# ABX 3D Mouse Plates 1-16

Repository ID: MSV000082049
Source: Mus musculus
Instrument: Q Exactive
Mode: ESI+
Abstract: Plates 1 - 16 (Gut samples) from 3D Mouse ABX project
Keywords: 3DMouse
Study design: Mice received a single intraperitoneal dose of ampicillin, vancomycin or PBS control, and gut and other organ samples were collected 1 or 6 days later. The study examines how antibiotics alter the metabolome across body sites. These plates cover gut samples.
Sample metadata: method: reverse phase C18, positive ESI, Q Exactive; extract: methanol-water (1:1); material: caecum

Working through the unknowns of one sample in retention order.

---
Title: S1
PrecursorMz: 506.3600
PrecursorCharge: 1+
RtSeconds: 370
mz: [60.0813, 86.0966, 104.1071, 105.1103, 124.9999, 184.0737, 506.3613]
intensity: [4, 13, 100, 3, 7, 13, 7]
ann: [null, "C5H12N+", "C5H14NO+", null, "C2H6O4P+", "C5H15NO4P+", "C26H53NO6P+ precursor"]
Annotation: Likely the lipid LPC O-18:2 (C26H52NO6P, [M+H]+).

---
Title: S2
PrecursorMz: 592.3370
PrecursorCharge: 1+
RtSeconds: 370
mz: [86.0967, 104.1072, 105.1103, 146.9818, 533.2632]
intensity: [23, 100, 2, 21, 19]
ann: ["C5H12N+", "C5H14NO+", null, "C2H5NaO4P+", "C27H43NaO7P+ (loss of C3H9N)"]
Annotation: Likely the lipid LPC 22:5 (C30H52NO7P, [M+Na]+).

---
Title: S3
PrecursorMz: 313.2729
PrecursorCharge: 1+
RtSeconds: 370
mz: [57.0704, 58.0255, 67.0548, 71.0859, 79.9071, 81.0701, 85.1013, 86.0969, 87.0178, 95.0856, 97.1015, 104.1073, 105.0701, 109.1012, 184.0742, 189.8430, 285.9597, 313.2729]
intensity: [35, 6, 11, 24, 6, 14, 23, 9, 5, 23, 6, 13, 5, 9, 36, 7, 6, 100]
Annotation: Fragments with one fitting formula: 109.1012 C8H13+, 105.0701 C8H9+, 104.1073 C5H14NO+, 97.1015 C7H13+, 95.0856 C7H11+, 86.0969 C5H12N+, 85.1013 C6H13+, 81.0701 C6H9+, 71.0859 C5H11+, 67.0548 C5H7+, 57.0704 C4H9+. Formula: undetermined. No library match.

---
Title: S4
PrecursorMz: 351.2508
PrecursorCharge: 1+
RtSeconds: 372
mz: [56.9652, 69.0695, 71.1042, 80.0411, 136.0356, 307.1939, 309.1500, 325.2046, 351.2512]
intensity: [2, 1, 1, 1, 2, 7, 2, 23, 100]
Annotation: Ion formula probably C19H36NaO4+. This scan alone may not settle the call.

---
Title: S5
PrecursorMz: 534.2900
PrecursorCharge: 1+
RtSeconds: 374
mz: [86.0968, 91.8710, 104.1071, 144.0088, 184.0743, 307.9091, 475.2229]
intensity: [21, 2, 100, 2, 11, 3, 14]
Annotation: Fragments with one fitting formula: 104.1071 C5H14NO+, 86.0968 C5H12N+. Formula: undetermined. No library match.

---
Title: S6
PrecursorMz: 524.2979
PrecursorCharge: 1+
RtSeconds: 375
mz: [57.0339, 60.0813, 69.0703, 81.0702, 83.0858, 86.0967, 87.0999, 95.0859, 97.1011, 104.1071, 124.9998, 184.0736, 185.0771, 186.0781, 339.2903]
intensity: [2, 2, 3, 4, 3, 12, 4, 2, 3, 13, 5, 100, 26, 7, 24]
ann: [null, null, null, null, null, "C5H12N+", null, null, null, "C5H14NO+", "C2H6O4P+", "C5H15NO4P+", null, null, "C21H39O3+"]
Annotation: Tentatively the lipid PC 16:1;O (C24H46NO9P, [M+H]+).

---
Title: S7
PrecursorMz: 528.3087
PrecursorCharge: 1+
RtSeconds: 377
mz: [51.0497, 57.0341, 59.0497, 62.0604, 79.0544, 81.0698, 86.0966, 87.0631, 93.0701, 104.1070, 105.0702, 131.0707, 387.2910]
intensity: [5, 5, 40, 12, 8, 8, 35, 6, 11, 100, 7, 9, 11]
ann: [null, "C3H5O+", "C3H7O+", "C2H8NO+", "C6H7+", "C6H9+", "C5H12N+", null, "C7H9+", "C5H14NO+", "C8H9+", "C6H11O3+", "C25H39O3+"]
Annotation: Tentatively the lipid LPE 22:5 (C27H46NO7P, [M+H]+). This scan alone may not settle the call.

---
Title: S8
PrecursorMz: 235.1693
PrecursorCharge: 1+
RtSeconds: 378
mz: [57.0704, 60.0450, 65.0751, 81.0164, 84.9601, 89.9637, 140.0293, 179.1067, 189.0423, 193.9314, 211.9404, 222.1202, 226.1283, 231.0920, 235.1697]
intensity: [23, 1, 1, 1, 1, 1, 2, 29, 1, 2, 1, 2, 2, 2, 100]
ann: ["C4H9+ (piece *C(C)(C)C)", null, null, null, null, null, null, "C11H15O2+ (piece *c1cc(C=O)cc(C(C)(C)C)c1O)", null, null, null, null, null, null, "C15H23O2+ precursor"]
Annotation: [M+H]+ of C15H22O2, probably 3,5-Ditert-butyl-4-hydroxybenzaldehyde, CC(C)(C)c1cc(C=O)cc(C(C)(C)C)c1O.
Candidates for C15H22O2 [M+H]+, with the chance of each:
- 3,5-Ditert-butyl-4-hydroxybenzaldehyde, CC(C)(C)c1cc(C=O)cc(C(C)(C)C)c1O, p=0.75
- 3,5-Di-tert-butylsalicylaldehyde, CC(C)(C)c1cc(C=O)c(O)c(C(C)(C)C)c1, p=0.11
- not listed, p=0.14

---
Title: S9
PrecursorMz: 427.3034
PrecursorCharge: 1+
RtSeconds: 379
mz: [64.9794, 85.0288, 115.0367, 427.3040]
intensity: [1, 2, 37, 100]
ann: [null, "C4H5O2+", "C3H8NaO3+", "C22H44NaO6+ precursor"]
Annotation: Ion formula probably C22H44NaO6+.
Candidates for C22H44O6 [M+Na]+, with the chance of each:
- 2-hexadecoxy-6-(hydroxymethyl)oxane-3,4,5-triol, CCCCCCCCCCCCCCCCOC1OC(CO)C(O)C(O)C1O, p=0.11
- not listed, p=0.89

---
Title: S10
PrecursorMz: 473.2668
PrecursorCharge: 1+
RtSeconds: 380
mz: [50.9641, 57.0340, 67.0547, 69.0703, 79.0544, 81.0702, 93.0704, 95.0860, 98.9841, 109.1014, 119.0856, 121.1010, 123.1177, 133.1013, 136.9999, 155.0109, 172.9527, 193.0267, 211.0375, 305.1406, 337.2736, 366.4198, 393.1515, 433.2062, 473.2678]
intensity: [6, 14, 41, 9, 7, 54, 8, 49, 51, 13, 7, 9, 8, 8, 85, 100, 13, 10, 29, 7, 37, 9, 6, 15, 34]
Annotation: Fragments with one fitting formula: 133.1013 C10H13+, 123.1177 C9H15+, 121.1010 C9H13+, 119.0856 C9H11+, 109.1014 C8H13+, 95.0860 C7H11+, 93.0704 C7H9+, 81.0702 C6H9+, 79.0544 C6H7+, 69.0703 C5H9+, 67.0547 C5H7+, 57.0340 C3H5O+. Candidate ion formulas, none certain: C24H42O7P+ (89% of fragment height). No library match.

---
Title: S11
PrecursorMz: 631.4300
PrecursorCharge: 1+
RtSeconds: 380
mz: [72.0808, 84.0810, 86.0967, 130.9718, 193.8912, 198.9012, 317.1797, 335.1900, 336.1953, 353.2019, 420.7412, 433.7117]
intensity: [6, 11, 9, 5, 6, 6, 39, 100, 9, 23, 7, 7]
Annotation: Fragments with one fitting formula: 86.0967 C5H12N+, 84.0810 C5H10N+, 72.0808 C4H10N+. Formula: undetermined. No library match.

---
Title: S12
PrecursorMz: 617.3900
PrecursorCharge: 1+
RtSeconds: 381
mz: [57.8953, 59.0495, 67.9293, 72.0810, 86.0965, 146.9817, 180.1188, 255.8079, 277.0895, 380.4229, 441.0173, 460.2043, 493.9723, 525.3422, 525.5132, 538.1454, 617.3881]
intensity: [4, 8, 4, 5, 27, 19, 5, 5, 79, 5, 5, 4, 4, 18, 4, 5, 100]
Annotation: Fragments with one fitting formula: 86.0965 C5H12N+, 72.0810 C4H10N+, 59.0495 C3H7O+. Formula: undetermined. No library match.

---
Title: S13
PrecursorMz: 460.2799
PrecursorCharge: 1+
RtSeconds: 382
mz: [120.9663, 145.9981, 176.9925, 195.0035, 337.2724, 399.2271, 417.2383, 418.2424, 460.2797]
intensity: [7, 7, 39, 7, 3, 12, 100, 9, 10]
ann: [null, "C2H6NNaO3P+", "C3H7NaO5P+", "C3H9NaO6P+", null, "C19H37NaO5P+ (loss of C2H7NO)", "C19H39NaO6P+ (loss of C2H5N)", null, "C21H44NNaO6P+ precursor"]
Annotation: Tentatively the lipid LPE O-16:1 (C21H44NO6P, [M+Na]+).

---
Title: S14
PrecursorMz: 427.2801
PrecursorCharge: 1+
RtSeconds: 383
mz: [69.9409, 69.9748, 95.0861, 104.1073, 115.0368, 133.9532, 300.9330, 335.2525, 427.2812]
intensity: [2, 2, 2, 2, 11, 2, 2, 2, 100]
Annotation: Fragments with one fitting formula: 104.1073 C5H14NO+, 95.0861 C7H11+. Formula: undetermined. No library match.

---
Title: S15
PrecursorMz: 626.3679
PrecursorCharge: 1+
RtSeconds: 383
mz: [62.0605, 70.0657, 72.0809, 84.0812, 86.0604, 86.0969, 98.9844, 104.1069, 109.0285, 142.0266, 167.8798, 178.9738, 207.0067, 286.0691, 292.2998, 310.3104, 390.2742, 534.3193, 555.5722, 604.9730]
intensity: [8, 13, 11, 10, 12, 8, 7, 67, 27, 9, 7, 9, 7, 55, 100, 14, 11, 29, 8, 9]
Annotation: Fragments with one fitting formula: 109.0285 C6H5O2+, 104.1069 C5H14NO+, 86.0969 C5H12N+, 86.0604 C4H8NO+, 84.0812 C5H10N+, 72.0809 C4H10N+, 70.0657 C4H8N+, 62.0605 C2H8NO+. Formula: undetermined. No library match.

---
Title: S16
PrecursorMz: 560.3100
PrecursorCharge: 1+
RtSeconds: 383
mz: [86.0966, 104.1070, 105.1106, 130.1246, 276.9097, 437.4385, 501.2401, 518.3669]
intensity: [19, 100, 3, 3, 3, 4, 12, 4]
ann: ["C5H12N+", "C5H14NO+", null, null, null, null, "C23H43KO7P+ (loss of C3H9N)", null]
Annotation: Likely the lipid LPC 18:1 (C26H52NO7P, [M+K]+).

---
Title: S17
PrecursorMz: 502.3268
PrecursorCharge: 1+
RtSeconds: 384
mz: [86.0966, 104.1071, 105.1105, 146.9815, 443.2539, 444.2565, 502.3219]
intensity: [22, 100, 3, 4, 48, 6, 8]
ann: ["C5H12N+", "C5H14NO+", null, null, "C21H41NaO6P+ (loss of C3H9N)", null, "C24H50NNaO6P+ precursor"]
Annotation: C24H50NNaO6P+; most likely C24H50NO6P as [M+Na]+. No structure assigned. Class: Glycerophospholipids.

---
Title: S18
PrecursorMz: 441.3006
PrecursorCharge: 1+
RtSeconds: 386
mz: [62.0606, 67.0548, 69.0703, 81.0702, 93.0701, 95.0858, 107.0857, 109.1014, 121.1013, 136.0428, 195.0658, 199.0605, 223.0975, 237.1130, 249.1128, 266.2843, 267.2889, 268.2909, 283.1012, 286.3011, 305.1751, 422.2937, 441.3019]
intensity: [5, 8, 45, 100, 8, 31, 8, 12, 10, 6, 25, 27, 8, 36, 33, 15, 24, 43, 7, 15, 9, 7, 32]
ann: [null, "C5H7+", "C5H9+", "C6H9+", "C7H9+", "C7H11+", "C8H11+", "C8H13+", "C9H13+", null, "C10H11O4+", null, "C12H15O4+", "C13H17O4+", "C14H17O4+", null, null, null, null, null, "C18H25O4+", null, "C28H41O4+ precursor"]
Annotation: C28H41O4+; most likely C28H40O4 as [M+H]+. No structure assigned. This scan alone may not settle the call.
Candidates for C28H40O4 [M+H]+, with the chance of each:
- CC(C)=CCCC(C)=CCC1(CC=C(C)C)C(=O)C(CC=C(C)C)=C(O)C(C(=O)O)=C1C, p=0.04
- CC(=O)C1=C(O)C2(CC=C(C)C)CC(CC=C(C)C)C(C)(C)C(CC=C(C)C)(C1=O)C2=O, p=0.03
- CC(C)=CCC(=O)C1=C(O)C2(C)CC(CC=C(C)C)C(C)(C)C(CC=C(C)C)(C1=O)C2=O, p=0.03
- CC(=O)c1c(O)cc(OCC=C(C)CCC=C(C)C)c(CC=C(C)CCC=C(C)C)c1O, p=0.03
- not listed, p=0.87

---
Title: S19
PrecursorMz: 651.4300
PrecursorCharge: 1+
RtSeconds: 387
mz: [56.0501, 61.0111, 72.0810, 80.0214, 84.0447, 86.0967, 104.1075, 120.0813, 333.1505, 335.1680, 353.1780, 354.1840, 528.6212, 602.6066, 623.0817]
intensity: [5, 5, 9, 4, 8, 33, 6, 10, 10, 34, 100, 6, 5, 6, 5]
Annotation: Fragments with one fitting formula: 120.0813 C8H10N+, 104.1075 C5H14NO+, 86.0967 C5H12N+, 84.0447 C4H6NO+, 72.0810 C4H10N+, 56.0501 C3H6N+. Formula: undetermined. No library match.
